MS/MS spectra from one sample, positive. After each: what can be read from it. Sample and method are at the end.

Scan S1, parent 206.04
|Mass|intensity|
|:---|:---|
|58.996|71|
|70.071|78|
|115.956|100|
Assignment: Likely inorganic or metal-containing ion. This scan alone may not settle the call. Estimated probability 0.78. It comes off at 1.4 min.

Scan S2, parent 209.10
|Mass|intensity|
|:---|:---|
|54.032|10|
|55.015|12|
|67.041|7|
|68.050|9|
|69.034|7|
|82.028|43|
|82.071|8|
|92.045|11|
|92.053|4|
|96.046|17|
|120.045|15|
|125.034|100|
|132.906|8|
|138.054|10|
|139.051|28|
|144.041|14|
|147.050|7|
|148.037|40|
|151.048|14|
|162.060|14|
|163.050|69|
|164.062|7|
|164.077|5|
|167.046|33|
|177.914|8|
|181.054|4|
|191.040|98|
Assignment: Likely inorganic or metal-containing ion. This scan alone may not settle the call. Estimated probability 0.78. It comes off at 1.4 min.

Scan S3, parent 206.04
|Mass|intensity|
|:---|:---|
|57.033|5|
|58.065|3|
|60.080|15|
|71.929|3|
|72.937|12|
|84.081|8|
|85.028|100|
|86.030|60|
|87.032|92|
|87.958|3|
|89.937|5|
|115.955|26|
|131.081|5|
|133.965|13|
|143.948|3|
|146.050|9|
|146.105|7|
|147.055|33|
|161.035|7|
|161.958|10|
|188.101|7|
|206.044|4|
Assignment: Likely inorganic or metal-containing ion. This scan alone may not settle the call. Estimated probability 0.78. It comes off at 1.5 min.

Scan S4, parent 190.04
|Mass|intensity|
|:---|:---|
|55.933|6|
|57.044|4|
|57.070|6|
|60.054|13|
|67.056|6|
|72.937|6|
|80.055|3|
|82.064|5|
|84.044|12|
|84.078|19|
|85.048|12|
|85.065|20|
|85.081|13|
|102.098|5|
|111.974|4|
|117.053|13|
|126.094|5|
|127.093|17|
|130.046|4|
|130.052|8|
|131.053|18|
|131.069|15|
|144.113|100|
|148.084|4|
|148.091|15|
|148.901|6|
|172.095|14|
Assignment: Likely inorganic or metal-containing ion. This scan alone may not settle the call. Estimated probability 0.78. It comes off at 1.5 min.

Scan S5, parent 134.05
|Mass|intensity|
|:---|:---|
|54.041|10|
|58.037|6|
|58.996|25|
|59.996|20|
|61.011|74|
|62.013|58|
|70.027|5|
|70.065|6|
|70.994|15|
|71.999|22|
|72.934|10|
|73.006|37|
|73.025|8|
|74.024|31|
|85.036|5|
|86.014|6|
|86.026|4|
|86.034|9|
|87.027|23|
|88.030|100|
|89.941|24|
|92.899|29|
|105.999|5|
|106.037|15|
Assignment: Likely inorganic or metal-containing ion. This scan alone may not settle the call. Estimated probability 0.78. It comes off at 1.5 min.

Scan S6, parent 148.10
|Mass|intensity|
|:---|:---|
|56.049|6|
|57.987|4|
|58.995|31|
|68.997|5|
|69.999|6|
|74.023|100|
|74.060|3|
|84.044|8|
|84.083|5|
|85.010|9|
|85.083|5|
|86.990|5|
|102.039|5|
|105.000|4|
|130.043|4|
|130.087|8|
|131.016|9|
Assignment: Likely inorganic or metal-containing ion. This scan alone may not settle the call. Estimated probability 0.78. It comes off at 1.5 min.

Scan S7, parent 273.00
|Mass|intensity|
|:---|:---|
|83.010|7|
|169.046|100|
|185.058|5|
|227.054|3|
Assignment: Likely inorganic or metal-containing ion. This scan alone may not settle the call. Estimated probability 0.78. It comes off at 1.3 min.

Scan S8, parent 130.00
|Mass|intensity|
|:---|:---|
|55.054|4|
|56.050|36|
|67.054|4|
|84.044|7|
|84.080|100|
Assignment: Likely inorganic or metal-containing ion. This scan alone may not settle the call. Estimated probability 0.78. It comes off at 1.5 min.

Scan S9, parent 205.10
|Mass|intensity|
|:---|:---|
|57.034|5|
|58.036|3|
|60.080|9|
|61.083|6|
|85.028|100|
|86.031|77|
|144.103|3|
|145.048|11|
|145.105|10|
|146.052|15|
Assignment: Likely inorganic or metal-containing ion. This scan alone may not settle the call. Estimated probability 0.78. It comes off at 1.5 min.

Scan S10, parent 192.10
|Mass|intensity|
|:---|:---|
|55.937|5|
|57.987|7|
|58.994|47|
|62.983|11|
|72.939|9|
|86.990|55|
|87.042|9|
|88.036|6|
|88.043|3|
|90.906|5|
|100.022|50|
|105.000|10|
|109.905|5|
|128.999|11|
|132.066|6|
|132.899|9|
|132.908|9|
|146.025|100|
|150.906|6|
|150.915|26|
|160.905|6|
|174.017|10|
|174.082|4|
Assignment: Likely inorganic or metal-containing ion. This scan alone may not settle the call. Estimated probability 0.78. The spectrum may be mixed. It comes off at 1.4 min.

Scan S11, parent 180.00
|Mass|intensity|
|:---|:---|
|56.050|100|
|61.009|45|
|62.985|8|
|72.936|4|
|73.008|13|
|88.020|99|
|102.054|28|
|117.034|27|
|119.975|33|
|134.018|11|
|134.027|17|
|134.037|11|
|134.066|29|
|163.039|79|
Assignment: Likely inorganic or metal-containing ion. This scan alone may not settle the call. Estimated probability 0.78. It comes off at 1.3 min.

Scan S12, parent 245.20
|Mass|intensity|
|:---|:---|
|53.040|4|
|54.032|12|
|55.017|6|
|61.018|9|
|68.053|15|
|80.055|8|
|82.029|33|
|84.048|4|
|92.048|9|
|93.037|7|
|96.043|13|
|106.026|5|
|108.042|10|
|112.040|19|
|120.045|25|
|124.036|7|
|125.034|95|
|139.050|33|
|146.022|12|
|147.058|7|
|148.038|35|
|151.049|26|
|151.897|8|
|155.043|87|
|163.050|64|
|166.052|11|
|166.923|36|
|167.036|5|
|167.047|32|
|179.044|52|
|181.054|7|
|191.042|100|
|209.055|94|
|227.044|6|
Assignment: Likely inorganic or metal-containing ion. This scan alone may not settle the call. Estimated probability 0.78. It comes off at 1.4 min.

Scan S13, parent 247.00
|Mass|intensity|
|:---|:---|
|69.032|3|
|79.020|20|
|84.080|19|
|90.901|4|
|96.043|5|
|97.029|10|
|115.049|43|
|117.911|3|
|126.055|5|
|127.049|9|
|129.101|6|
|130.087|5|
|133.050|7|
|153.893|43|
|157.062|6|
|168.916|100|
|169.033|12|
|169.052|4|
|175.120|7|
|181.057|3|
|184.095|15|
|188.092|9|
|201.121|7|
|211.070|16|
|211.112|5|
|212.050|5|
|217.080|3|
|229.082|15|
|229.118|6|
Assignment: Likely inorganic or metal-containing ion. This scan alone may not settle the call. Estimated probability 0.78. It comes off at 1.5 min.

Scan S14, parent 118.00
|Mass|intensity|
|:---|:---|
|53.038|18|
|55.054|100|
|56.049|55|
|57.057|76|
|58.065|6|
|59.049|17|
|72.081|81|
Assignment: Likely inorganic or metal-containing ion. This scan alone may not settle the call. Estimated probability 0.75. It comes off at 1.5 min.

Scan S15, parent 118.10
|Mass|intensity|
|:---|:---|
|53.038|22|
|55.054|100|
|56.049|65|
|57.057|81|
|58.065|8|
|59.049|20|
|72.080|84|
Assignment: Fragments with one fitting formula: 59.049 C3H7O+. It comes off at 1.4 min.

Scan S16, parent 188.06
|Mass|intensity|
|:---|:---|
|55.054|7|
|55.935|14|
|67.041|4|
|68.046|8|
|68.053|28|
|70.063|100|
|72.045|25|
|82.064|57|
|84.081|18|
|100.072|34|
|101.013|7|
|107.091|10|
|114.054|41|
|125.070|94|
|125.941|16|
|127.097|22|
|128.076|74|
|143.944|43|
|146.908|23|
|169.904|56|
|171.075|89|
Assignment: Likely inorganic or metal-containing ion. This scan alone may not settle the call. Estimated probability 0.78. It comes off at 1.4 min.

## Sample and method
Source: Mus musculus
MS platform: ABI Sciex 5600 TripleTOF
Study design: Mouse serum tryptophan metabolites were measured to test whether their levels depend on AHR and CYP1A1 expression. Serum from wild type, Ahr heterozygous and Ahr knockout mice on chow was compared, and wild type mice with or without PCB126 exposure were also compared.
Sample: material: serum; genotype: wild type; treatment: none (chow diet); chromatography: Reversed phase; ACQUITY UPLC BEH C18 (100 x 2.1mm,1.7um)
Title: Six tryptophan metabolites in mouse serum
